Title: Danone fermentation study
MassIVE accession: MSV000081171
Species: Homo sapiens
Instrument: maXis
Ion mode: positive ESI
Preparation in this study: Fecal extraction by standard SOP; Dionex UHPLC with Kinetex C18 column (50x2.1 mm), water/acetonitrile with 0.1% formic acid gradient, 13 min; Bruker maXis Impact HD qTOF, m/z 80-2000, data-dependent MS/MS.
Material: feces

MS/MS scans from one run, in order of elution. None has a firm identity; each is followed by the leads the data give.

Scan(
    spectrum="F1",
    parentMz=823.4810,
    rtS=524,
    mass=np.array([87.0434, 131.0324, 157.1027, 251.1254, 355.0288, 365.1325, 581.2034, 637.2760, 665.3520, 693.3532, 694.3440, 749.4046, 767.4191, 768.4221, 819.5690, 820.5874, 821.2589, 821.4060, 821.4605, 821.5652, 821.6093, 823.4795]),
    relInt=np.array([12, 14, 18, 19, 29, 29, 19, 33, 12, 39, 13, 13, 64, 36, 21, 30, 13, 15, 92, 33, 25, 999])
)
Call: Best ion formula, uncertain: C42H72NaO14+.

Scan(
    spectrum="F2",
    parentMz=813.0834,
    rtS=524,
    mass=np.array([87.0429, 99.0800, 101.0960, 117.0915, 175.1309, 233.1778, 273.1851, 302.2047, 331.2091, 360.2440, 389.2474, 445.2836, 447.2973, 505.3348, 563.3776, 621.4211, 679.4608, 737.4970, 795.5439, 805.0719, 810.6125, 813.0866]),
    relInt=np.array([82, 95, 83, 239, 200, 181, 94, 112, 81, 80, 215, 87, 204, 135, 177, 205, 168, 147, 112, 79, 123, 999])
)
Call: Fragments with one fitting formula: 117.0915 C6H13O2+, 101.0960 C6H13O+, 87.0429 C4H7O2+. Formula: undetermined. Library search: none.

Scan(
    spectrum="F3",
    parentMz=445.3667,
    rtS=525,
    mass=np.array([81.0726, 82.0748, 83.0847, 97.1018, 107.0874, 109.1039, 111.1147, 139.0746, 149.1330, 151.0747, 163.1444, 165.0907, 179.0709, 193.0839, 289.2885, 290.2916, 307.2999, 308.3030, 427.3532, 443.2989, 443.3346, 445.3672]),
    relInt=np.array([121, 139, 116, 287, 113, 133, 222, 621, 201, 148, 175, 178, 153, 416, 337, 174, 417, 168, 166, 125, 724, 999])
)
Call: Best ion formula, uncertain: C29H49O3+. This scan alone may not settle the call.

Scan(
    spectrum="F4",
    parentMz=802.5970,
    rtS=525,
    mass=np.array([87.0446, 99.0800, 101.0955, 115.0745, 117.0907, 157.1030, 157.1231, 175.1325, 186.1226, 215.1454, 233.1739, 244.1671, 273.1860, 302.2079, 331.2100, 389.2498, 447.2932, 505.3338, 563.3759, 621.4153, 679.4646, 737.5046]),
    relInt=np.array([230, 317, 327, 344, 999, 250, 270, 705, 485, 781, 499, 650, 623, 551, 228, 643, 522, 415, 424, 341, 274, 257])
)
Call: Fragments with one fitting formula: 117.0907 C6H13O2+, 87.0446 C4H7O2+. Formula: undetermined. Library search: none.

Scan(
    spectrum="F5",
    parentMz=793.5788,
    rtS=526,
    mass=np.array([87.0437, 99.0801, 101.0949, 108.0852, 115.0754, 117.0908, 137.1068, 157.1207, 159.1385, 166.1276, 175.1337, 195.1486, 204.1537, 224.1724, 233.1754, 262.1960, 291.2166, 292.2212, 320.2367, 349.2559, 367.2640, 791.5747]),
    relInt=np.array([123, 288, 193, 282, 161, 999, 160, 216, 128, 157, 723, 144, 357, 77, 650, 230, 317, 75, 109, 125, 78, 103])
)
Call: Fragments with one fitting formula: 137.1068 C8H13N2+, 117.0908 C6H13O2+, 115.0754 C6H11O2+, 87.0437 C4H7O2+. Formula: undetermined. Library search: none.

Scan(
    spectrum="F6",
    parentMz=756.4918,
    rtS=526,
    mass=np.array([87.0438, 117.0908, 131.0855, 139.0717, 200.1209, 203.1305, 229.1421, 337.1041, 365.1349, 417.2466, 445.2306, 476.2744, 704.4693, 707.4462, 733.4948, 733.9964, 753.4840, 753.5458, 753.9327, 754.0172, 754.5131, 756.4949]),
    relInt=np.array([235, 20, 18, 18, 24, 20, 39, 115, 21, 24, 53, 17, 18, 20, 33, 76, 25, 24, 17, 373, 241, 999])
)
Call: Fragments with one fitting formula: 117.0908 C6H13O2+, 87.0438 C4H7O2+. Formula: undetermined. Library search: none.

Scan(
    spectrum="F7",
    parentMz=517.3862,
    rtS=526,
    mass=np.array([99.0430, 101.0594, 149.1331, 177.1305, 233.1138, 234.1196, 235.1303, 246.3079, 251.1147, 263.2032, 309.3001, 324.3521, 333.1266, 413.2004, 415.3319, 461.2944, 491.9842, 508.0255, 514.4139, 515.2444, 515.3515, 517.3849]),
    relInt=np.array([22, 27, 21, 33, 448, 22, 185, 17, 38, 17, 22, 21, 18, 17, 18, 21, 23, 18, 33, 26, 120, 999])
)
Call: Likely formula C30H54O5 ([M+Na]+, ion C30H54NaO5+). This scan alone may not settle the call.
Peaks:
- 517.3849 C30H54NaO5+ precursor
- 235.1303 C12H20NaO3+
- 233.1138 C12H18NaO3+
- 101.0594 C5H9O2+
- 99.0430 C5H7O2+

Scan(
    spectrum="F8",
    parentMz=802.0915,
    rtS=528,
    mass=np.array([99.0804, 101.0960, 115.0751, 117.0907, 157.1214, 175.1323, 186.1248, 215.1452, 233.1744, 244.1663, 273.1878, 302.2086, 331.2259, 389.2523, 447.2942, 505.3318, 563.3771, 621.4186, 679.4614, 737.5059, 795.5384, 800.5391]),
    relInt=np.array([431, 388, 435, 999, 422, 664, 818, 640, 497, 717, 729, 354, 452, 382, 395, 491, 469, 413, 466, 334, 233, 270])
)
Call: Fragments with one fitting formula: 115.0751 C6H11O2+, 101.0960 C6H13O+, 99.0804 C6H11O+. Formula: undetermined. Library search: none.

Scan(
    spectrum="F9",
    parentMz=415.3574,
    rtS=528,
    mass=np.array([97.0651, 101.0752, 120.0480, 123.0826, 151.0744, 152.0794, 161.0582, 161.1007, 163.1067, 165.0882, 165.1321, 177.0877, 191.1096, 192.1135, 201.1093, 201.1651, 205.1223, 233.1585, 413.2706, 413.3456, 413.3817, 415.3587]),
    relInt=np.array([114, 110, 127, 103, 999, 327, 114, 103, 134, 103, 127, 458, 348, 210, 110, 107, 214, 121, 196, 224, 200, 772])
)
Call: Fragments with one fitting formula: 163.1067 C6H15N2O3+, 97.0651 C6H9O+. Formula: undetermined. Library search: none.

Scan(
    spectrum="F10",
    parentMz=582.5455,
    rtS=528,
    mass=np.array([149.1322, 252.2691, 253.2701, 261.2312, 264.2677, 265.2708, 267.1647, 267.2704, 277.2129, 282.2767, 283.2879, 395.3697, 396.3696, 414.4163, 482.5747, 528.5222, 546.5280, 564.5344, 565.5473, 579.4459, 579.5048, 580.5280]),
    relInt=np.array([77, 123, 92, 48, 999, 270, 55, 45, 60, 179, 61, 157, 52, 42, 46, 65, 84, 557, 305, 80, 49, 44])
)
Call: Tentatively the lipid Cer 36:1;O3 (C36H71NO4, [M+H]+). This scan alone may not settle the call.
Peaks:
- 564.5344 C36H70NO3+ (loss of H2O)
- 264.2677 C18H34N+
- 252.2691 C17H34N+
- 149.1322 C11H17+

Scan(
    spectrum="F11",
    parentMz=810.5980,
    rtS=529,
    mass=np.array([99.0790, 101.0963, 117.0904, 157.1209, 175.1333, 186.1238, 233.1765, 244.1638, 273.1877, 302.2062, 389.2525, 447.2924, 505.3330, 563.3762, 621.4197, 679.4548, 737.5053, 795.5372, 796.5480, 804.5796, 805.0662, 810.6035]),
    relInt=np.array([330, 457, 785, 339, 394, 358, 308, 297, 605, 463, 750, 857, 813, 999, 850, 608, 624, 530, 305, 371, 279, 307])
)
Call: Fragments with one fitting formula: 101.0963 C6H13O+. Formula: undetermined. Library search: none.

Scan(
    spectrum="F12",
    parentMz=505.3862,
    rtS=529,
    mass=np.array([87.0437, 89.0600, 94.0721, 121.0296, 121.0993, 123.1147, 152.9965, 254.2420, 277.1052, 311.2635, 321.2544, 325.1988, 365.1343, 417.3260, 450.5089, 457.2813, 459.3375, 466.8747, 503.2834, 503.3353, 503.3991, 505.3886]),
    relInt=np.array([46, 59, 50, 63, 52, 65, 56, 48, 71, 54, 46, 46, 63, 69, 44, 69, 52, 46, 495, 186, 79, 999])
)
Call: Fragments with one fitting formula: 89.0600 C4H9O2+, 87.0437 C4H7O2+. Formula: undetermined. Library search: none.

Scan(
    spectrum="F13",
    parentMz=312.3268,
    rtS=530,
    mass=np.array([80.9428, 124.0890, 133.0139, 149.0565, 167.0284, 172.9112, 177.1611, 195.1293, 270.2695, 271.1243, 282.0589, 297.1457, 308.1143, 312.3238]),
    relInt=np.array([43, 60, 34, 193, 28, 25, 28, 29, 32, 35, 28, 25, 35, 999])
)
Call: Best ion formula, uncertain: C20H42NO+. This scan alone may not settle the call.

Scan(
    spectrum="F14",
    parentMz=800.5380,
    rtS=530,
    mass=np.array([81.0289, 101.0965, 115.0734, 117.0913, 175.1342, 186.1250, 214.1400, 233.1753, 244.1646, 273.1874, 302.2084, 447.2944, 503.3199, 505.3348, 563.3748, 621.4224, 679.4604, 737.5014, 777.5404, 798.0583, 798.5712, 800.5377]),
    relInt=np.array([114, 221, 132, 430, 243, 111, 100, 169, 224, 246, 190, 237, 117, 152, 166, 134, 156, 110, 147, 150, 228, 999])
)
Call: Best ion formula, uncertain: C43H79NO10P+. This scan alone may not settle the call.

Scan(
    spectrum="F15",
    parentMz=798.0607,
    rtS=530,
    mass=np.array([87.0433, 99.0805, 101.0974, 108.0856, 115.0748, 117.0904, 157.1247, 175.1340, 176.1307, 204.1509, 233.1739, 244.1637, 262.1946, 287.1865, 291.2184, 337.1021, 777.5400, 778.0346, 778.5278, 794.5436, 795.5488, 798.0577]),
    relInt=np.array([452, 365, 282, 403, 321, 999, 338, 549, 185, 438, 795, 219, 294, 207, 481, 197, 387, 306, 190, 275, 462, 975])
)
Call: Fragments with one fitting formula: 99.0805 C6H11O+, 87.0433 C4H7O2+. Formula: undetermined. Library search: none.

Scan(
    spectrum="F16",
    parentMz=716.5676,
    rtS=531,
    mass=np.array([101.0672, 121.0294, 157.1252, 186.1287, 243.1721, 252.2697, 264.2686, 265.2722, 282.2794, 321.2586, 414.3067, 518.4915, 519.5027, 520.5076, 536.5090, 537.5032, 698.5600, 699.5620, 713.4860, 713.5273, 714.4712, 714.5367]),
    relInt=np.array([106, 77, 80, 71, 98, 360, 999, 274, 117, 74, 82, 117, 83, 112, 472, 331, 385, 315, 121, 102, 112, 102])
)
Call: Ion formula C40H78NO9+; adduct and structure open. This scan alone may not settle the call.

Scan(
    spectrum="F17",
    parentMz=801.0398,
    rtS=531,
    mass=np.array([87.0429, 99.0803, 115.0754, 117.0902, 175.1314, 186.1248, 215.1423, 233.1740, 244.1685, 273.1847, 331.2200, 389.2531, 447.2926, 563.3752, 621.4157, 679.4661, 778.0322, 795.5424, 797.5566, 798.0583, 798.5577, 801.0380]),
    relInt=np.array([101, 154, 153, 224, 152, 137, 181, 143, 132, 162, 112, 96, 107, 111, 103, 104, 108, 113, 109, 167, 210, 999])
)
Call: Fragments with one fitting formula: 115.0754 C6H11O2+, 99.0803 C6H11O+, 87.0429 C4H7O2+. Formula: undetermined. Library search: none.

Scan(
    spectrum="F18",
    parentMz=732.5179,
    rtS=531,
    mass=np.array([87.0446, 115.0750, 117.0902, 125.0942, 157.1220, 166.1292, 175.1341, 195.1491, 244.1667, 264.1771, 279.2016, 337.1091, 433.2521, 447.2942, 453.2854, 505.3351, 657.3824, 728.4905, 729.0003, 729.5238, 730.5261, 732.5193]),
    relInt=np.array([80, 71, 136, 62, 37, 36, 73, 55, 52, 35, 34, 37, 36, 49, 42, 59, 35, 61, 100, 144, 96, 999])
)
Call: Likely formula C44H71NO6 ([M+Na]+, ion C44H71NNaO6+). Likely class: Steroids and steroid derivatives. Another ion of the same compound would help confirm this.
Peaks:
- 732.5193 C44H71NNaO6+ precursor
- 505.3351 C27H48NNaO6+•
- 244.1667 C14H23NNaO+
- 175.1341 C12H17N+•
- 157.1220 C9H17O2+
- 125.0942 C6H14NaO+
- 117.0902 C6H13O2+
- 115.0750 C6H11O2+
- 87.0446 C4H7O2+

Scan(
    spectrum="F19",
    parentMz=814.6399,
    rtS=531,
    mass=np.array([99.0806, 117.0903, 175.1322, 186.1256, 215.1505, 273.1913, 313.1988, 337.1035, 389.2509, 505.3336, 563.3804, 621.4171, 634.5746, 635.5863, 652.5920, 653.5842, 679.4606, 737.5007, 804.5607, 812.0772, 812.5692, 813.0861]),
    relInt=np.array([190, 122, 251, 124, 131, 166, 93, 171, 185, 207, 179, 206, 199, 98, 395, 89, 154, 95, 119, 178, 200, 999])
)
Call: Best ion formula, uncertain: C46H88NO10+.

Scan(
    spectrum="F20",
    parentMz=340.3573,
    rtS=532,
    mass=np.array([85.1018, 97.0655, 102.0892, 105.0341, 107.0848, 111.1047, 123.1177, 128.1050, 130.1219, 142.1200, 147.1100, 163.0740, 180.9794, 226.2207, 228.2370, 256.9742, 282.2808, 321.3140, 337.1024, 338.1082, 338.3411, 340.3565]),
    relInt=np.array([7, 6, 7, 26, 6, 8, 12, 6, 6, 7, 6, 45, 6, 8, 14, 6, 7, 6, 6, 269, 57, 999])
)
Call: Best ion formula, uncertain: C22H46NO+.

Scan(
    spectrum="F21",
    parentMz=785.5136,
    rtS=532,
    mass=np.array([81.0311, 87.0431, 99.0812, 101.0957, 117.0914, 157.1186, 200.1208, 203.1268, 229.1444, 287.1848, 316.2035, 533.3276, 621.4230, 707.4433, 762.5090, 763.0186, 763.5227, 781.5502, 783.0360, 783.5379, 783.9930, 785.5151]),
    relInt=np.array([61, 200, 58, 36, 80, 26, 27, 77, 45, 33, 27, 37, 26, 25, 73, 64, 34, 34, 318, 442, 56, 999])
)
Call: Fragments with one fitting formula: 117.0914 C6H13O2+, 87.0431 C4H7O2+. Formula: undetermined. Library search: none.

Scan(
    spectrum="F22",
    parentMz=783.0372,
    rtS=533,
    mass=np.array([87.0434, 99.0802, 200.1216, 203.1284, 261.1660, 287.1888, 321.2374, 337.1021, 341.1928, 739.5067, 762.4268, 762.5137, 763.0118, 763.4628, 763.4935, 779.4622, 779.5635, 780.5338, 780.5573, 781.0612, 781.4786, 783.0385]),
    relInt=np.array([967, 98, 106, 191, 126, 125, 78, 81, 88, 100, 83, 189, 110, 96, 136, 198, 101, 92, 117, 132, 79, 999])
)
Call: Fragments with one fitting formula: 99.0802 C6H11O+, 87.0434 C4H7O2+. Formula: undetermined. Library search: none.
